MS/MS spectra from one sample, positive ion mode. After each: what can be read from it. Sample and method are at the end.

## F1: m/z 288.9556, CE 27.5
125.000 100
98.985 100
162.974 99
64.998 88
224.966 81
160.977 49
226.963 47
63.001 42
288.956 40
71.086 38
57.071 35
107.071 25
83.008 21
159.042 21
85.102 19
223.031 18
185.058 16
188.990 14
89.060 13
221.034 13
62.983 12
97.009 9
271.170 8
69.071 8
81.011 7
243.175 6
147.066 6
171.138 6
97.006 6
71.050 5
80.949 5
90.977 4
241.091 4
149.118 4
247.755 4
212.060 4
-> Fragments with one fitting formula: 85.102 C6H13+. The spectrum may be mixed. It comes off at 30.3 min.

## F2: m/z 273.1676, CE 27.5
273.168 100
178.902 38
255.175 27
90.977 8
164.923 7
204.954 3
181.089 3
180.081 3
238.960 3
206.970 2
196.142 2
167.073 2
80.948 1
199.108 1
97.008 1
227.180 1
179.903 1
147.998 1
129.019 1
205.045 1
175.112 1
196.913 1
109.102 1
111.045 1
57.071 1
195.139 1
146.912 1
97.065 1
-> Composition C12H26NaO5+; not identified further. Another ion of the same compound would help confirm this. The spectrum may be mixed. It comes off at 30.3 min.

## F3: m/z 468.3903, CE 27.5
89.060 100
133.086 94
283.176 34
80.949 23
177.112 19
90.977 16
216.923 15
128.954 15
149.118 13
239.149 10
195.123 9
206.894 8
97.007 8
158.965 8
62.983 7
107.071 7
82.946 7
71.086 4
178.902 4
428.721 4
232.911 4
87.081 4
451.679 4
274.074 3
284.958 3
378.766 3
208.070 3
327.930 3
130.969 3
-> Likely formula C24H50O7 ([M+NH4]+, ion C24H54NO7+). Likely class: Organooxygen compounds. It comes off at 30.3 min.
Fragment ions: 107.071 C4H11O3+; 149.118 C7H17O3+; 195.123 C8H19O5+; 239.149 C10H23O6+; 283.176 C12H27O7+
Possible structures for C24H50O7 [M+NH4]+ (probability): 0.29 Hexaethylene glycol monododecyl ether, CCCCCCCCCCCCOCCOCCOCCOCCOCCOCCO; 0.71 not listed

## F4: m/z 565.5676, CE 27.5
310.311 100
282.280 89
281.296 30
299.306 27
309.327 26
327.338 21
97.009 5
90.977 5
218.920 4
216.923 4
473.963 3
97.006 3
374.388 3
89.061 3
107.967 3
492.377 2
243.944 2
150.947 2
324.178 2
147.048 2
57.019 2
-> [M+H]+ of C36H72N2O2; probably N-[2-(hexadecanoylamino)ethyl]octadecanamide, CCCCCCCCCCCCCCCCCC(=O)NCCNC(=O)CCCCCCCCCCCCCCC or a near isomer. Likely class: Fatty Acyls. It comes off at 30.3 min.
Fragment ions: 281.296 C18H37N2+; 282.280 C18H36NO+; 299.306 C18H39N2O+; 309.327 C20H41N2+; 310.311 C20H40NO+; 327.338 C20H43N2O+
Possible structures for C36H72N2O2 [M+H]+ (probability): 0.72 N-[2-(hexadecanoylamino)ethyl]octadecanamide, CCCCCCCCCCCCCCCCCC(=O)NCCNC(=O)CCCCCCCCCCCCCCC; 0.28 not listed

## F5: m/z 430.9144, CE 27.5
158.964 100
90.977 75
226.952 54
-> Probably not a sample metabolite as such: salt cluster ion, C6H6O12Na7+. It comes off at 30.3 min.

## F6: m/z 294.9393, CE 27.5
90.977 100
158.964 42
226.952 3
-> Likely inorganic or metal-containing ion. It comes off at 30.4 min.

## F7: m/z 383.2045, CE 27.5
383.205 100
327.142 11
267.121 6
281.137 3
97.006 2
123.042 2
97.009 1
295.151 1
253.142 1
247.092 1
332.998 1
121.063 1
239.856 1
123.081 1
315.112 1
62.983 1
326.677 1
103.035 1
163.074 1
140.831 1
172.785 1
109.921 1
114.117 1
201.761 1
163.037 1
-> [M+Na]+ of C18H32O7, probably Tributyl citrate, CCCCOC(=O)CC(O)(CC(=O)OCCCC)C(=O)OCCCC. Likely class: Carboxylic acids and derivatives. It comes off at 30.4 min.
Fragment ions: 121.063 C6H10NaO+; 123.042 C5H8NaO2+; 123.081 C8H11O+; 163.037 C7H8NaO3+; 163.074 C8H12NaO2+; 253.142 C12H22NaO4+; 267.121 C12H20NaO5+; 281.137 C13H22NaO5+; 327.142 C14H24NaO7+ (loss of C4H8); 383.205 C18H32NaO7+ (precursor)
Possible structures for C18H32O7 [M+Na]+ (probability): 0.82 Tributyl citrate, CCCCOC(=O)CC(O)(CC(=O)OCCCC)C(=O)OCCCC; 0.05 tris(2-methylpropyl) 2-hydroxypropane-1,2,3-tricarboxylate, CC(C)COC(=O)CC(O)(CC(=O)OCC(C)C)C(=O)OCC(C)C; 0.13 not listed

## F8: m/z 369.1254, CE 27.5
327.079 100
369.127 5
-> Tentatively 2-Isopropylphenyl diphenyl phosphate, CC(C)c1ccccc1OP(=O)(Oc1ccccc1)Oc1ccccc1 (C21H21O4P, [M+H]+). Likely class: Organic phosphoric acids and derivatives. It comes off at 30.4 min.
Fragment ions: 327.079 C18H16O4P+ (loss of C3H6); 369.127 C21H22O4P+ (precursor)
Possible structures for C21H21O4P [M+H]+ (probability): 0.57 2-Isopropylphenyl diphenyl phosphate, CC(C)c1ccccc1OP(=O)(Oc1ccccc1)Oc1ccccc1; 0.16 diphenyl (4-propan-2-ylphenyl) phosphate, CC(C)c1ccc(OP(=O)(Oc2ccccc2)Oc2ccccc2)cc1; 0.27 not listed

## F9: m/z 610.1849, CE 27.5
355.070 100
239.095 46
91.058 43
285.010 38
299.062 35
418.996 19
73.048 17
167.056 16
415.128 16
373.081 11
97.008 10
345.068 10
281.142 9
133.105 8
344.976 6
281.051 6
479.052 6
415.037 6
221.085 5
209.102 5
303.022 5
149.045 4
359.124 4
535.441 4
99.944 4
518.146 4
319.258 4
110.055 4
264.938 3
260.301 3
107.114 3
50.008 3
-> Likely siloxane background ion. It comes off at 30.4 min.

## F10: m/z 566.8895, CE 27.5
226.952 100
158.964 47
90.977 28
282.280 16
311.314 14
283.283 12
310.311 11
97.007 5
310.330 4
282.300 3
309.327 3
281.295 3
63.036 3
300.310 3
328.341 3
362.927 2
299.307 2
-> Probably not a sample metabolite as such: salt cluster ion, C8O8F12Na5+. It comes off at 30.4 min.

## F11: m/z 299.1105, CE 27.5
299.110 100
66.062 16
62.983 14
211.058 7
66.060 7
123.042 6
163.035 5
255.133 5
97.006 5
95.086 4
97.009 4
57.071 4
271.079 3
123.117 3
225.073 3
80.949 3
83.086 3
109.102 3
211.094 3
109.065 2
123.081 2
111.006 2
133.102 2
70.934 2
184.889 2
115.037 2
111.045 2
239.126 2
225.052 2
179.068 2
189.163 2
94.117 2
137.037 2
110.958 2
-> Composition C12H20NaO7+; not identified further. It comes off at 30.4 min.

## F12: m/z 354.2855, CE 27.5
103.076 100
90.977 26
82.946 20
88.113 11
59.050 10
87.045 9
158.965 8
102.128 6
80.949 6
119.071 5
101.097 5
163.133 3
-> Tentatively CCCCOCCOCCOCOCCOCCOCCCC (C17H36O6, [M+NH4]+). It comes off at 30.4 min.
Fragment ions: 59.050 C3H7O+; 87.045 C4H7O2+; 101.097 C6H13O+; 103.076 C5H11O2+; 119.071 C5H11O3+
Possible structures for C17H36O6 [M+NH4]+ (probability): 0.61 CCCCOCCOCCOCOCCOCCOCCCC; 0.39 not listed

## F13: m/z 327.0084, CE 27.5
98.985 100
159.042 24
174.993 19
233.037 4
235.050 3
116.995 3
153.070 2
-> Ion formula probably C9H19Cl3O4P+. It comes off at 30.4 min.

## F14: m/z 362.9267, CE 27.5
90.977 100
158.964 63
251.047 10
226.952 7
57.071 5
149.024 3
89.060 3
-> Probably not a sample metabolite as such: salt cluster ion, C5H5O10Na6+. It comes off at 30.4 min.

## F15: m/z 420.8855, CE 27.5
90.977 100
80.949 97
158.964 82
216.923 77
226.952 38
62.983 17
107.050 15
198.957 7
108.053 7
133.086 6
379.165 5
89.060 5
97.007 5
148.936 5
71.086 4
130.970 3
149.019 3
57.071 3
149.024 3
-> Likely inorganic or metal-containing ion. It comes off at 30.4 min.

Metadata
Organism: Homo sapiens
Acquired on: Thermo Q Exactive Orbitrap
Extract: ACN phase
Method: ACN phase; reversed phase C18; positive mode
Treatment: adipogenic differentiation cocktail
Strain: TERT-hWA
Time: day 12
Material: Adipocyte spheroids
Project: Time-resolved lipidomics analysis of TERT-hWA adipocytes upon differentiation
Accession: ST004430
